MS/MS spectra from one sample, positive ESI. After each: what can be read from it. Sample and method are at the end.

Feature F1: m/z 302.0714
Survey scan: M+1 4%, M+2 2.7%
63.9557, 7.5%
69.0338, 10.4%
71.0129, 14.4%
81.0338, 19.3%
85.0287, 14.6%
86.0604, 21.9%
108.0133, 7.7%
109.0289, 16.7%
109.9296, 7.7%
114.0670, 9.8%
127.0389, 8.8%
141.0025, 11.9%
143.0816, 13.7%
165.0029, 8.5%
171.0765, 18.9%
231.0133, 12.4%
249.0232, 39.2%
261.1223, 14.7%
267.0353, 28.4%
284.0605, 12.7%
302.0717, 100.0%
Precursor loses H2O to 284.0605, H2O + NH3 to 267.0353. Low-mass fragments fit 109.0289 C6H5O2+, 86.0604 C4H8NO+, 85.0287 C4H5O2+, 81.0338 C5H5O+, 71.0129 C3H3O2+, 69.0338 C4H5O+. Eluted at 501 s. Collision energy 40.

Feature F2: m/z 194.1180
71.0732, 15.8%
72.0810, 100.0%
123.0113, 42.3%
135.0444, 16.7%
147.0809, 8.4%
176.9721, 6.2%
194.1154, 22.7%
Low-mass fragments fit 72.0810 C4H10N+. The spectrum may be mixed. Eluted at 500 s. Collision energy 40.

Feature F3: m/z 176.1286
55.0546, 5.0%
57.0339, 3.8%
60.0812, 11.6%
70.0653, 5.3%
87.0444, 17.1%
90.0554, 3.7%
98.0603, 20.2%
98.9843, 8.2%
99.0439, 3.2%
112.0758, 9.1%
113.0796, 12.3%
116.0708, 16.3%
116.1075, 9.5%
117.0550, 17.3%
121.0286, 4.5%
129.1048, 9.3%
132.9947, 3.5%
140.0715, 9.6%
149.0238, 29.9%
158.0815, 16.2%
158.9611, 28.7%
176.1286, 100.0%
Ion formula probably C8H18NO3+. The spectrum may be mixed. Eluted at 501 s. Collision energy 40.
Assigned peaks: 176.1286 = C8H18NO3+ (precursor); 117.0550 = C5H9O3+; 116.1075 = C6H14NO+; 116.0708 = C5H10NO2+; 112.0758 = C6H10NO+; 99.0439 = C5H7O2+; 98.0603 = C5H8NO+; 90.0554 = C3H8NO2+; 87.0444 = C4H7O2+; 70.0653 = C4H8N+; 60.0812 = C3H10N+; 57.0339 = C3H5O+; 55.0546 = C4H7+

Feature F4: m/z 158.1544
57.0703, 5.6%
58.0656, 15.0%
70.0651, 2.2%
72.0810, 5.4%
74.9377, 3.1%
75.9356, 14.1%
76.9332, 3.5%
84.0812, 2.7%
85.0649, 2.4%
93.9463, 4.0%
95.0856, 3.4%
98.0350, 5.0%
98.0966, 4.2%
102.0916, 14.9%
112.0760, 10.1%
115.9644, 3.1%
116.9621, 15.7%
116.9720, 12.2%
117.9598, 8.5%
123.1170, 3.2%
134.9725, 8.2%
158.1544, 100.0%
Ion formula probably C9H20NO+. Eluted at 502 s. Collision energy 40.

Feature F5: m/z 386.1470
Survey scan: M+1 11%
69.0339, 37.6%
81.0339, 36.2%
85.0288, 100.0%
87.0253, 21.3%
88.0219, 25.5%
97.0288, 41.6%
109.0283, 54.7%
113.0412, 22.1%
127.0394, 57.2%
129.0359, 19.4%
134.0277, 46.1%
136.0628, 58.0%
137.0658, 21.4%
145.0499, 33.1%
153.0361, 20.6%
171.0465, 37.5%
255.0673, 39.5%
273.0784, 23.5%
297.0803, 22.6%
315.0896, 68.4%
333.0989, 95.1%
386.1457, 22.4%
Low-mass fragments fit 145.0499 C6H9O4+, 127.0394 C6H7O3+, 109.0283 C6H5O2+, 97.0288 C5H5O2+, 85.0288 C4H5O2+, 81.0339 C5H5O+, 69.0339 C4H5O+. Eluted at 500 s. Collision energy 40.

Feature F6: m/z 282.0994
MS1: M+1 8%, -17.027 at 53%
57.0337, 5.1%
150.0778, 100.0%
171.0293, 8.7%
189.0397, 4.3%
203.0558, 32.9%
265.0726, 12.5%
Precursor loses NH3 to 265.0726. Low-mass fragments fit 171.0293 C7H7O5+, 150.0778 C6H8N5+, 57.0337 C3H5O+. Eluted at 501 s. Collision energy 40.

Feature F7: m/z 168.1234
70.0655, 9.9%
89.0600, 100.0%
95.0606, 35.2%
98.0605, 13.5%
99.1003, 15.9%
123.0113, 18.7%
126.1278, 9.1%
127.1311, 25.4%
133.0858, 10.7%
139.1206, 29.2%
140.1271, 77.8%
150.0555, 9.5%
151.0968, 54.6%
Ion formula probably C6H18NO4+. The spectrum may be mixed. Eluted at 500 s. Collision energy 40.

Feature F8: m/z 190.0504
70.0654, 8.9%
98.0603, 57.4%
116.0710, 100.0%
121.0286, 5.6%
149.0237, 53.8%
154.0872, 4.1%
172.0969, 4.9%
Ion formula probably C10H8NO3+. The spectrum may be mixed. Eluted at 500 s. Collision energy 40.

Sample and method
MS platform: Thermo Q Exactive HF-X Orbitrap
Sample metadata: method: positive ion data-dependent MS/MS; run type: pooled QC; material: Blood (serum); chromatography: HILIC; SeQuant ZIC- pHILIC (150 x 2.1mm,5um)
Title: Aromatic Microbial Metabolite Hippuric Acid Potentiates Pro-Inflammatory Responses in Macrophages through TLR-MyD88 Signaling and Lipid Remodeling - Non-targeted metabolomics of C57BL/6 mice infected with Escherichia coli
